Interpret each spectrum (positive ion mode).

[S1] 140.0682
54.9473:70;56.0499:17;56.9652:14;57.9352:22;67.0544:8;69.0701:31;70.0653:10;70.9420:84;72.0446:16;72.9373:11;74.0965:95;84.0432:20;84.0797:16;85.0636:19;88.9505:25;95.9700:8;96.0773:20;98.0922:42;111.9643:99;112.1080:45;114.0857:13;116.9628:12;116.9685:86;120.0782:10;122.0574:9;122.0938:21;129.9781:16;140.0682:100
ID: Best ion formula, uncertain: C5H11NNaO2+. The call may need more than this one scan. Some main peaks are unassigned, so the spectrum may be mixed. tR 69 s.

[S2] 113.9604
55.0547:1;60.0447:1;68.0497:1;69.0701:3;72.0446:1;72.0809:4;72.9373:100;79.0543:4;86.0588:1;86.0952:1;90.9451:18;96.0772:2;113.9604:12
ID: Reads as inorganic or metal-containing ion. This scan alone may not settle the call. tR 70 s.

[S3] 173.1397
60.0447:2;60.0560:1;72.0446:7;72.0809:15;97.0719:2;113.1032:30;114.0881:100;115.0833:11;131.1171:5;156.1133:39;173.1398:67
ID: Best ion formula, uncertain: C7H17N4O+. The call may need more than this one scan. Some main peaks are unassigned, so the spectrum may be mixed. tR 70 s.

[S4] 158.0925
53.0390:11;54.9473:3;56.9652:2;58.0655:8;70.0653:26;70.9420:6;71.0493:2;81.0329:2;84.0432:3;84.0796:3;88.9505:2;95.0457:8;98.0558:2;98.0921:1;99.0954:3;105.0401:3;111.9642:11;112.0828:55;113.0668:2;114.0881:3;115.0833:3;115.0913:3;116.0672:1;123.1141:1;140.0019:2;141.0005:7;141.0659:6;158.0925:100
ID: Likely formula C6H11N3O2 ([M+H]+, ion C6H12N3O2+). tR 70 s.

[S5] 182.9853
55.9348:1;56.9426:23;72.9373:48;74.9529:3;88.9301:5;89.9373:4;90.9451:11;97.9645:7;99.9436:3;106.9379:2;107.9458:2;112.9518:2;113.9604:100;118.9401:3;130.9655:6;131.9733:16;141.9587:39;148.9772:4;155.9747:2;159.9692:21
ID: Reads as inorganic or metal-containing ion. tR 71 s.

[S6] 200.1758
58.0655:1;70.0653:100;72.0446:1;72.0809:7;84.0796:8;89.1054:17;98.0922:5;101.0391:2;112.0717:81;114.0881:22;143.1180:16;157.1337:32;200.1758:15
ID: Best ion formula, uncertain: C10H22N3O+. The call may need more than this one scan. tR 71 s.

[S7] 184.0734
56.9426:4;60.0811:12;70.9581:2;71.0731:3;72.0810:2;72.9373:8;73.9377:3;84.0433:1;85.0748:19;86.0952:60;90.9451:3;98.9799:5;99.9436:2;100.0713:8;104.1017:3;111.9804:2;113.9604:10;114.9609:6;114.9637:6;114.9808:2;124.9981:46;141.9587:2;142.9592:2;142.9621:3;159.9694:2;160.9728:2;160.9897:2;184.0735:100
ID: Best ion formula, uncertain: C5H15NO4P+. The call may need more than this one scan. tR 72 s.
Structure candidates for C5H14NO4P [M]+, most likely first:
  Phosphocholine, C[N+](C)(C)CCOP(=O)([O-])O 0.20
  not listed 0.80
Peak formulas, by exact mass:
  m/z 60.0811 C3H10N+
  m/z 86.0952 C5H12N+ loss of H3PO4
  m/z 124.9981 C2H6O4P+ loss of C3H9N
  m/z 184.0735 C5H15NO4P+ (precursor)

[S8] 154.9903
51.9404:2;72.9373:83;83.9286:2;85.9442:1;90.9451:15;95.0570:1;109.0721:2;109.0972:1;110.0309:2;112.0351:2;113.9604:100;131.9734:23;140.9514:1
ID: Reads as inorganic or metal-containing ion. tR 73 s.

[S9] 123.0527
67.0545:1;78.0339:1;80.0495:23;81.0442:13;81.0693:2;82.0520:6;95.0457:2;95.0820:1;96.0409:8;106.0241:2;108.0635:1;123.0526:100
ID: Losses from the precursor: HCN to 96.0409. Fragments with one fitting formula: 81.0442 C4H5N2+. tR 73 s.

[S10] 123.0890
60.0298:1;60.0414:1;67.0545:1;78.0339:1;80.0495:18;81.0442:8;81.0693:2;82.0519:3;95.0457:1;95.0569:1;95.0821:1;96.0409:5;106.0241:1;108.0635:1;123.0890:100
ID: No annotation. tR 74 s.

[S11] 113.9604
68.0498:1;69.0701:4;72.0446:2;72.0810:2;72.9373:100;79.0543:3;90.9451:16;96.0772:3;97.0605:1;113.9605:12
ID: Reads as inorganic or metal-containing ion. tR 74 s.

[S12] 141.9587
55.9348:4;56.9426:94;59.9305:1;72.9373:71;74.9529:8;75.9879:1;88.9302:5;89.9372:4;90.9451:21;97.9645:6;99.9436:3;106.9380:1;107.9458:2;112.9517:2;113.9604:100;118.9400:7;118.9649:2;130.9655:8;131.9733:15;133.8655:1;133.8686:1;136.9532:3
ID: Reads as inorganic or metal-containing ion. tR 75 s.

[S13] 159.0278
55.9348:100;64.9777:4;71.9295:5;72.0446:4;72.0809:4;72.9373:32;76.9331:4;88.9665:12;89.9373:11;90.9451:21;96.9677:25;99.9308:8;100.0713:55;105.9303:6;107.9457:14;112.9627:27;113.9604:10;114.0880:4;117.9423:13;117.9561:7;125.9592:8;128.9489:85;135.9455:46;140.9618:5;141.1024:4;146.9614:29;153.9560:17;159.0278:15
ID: Reads as inorganic or metal-containing ion. tR 75 s.

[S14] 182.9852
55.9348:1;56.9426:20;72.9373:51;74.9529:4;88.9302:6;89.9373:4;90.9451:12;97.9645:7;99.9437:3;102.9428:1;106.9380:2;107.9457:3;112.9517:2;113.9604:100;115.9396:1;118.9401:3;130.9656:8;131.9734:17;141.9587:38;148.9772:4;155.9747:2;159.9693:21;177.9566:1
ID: Reads as inorganic or metal-containing ion. tR 76 s.

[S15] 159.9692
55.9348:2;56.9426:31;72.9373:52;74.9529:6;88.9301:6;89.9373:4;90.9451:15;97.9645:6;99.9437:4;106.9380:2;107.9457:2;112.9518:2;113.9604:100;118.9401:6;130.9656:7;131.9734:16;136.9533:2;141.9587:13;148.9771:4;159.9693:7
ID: Reads as inorganic or metal-containing ion. tR 76 s.

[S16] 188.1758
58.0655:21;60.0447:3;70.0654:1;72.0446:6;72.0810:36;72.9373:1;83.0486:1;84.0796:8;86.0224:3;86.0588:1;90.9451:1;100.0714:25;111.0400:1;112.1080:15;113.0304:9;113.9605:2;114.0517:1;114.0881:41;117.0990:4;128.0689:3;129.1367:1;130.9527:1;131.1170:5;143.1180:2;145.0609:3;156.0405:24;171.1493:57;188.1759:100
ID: Composition C9H22N3O+; not identified further. This scan alone may not settle the call. tR 76 s.

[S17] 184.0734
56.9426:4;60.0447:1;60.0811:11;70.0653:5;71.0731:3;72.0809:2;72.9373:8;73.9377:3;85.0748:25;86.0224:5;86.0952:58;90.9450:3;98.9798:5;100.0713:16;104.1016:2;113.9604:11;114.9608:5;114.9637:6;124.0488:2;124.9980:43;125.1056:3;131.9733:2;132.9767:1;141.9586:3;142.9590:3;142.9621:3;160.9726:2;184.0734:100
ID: Best ion formula, uncertain: C5H15NO4P+. The call may need more than this one scan. tR 77 s.
Structure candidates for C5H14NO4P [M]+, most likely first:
  Phosphocholine, C[N+](C)(C)CCOP(=O)([O-])O 0.20
  not listed 0.80
Peak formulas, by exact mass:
  m/z 60.0811 C3H10N+
  m/z 70.0653 C4H8N+
  m/z 72.0809 C4H10N+
  m/z 86.0952 C5H12N+ loss of H3PO4
  m/z 124.9980 C2H6O4P+ loss of C3H9N
  m/z 184.0734 C5H15NO4P+ (precursor)

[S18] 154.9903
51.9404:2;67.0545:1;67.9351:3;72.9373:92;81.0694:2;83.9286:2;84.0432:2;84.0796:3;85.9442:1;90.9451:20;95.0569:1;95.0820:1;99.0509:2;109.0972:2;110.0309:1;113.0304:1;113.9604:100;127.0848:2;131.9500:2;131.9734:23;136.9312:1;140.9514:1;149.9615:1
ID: Reads as inorganic or metal-containing ion. tR 77 s.

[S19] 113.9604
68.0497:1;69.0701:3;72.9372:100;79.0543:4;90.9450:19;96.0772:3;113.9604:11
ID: Reads as inorganic or metal-containing ion. tR 79 s.

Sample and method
Species: Caenorhabditis elegans
Mass spectrometer: Q Exactive HF
Preparation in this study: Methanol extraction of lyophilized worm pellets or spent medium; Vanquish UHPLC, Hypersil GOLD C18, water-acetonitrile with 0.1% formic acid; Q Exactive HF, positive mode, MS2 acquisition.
This injection: method: positive ion mode; genotype: cest-33 mutant; material: worm body (endo-metabolome)
Project: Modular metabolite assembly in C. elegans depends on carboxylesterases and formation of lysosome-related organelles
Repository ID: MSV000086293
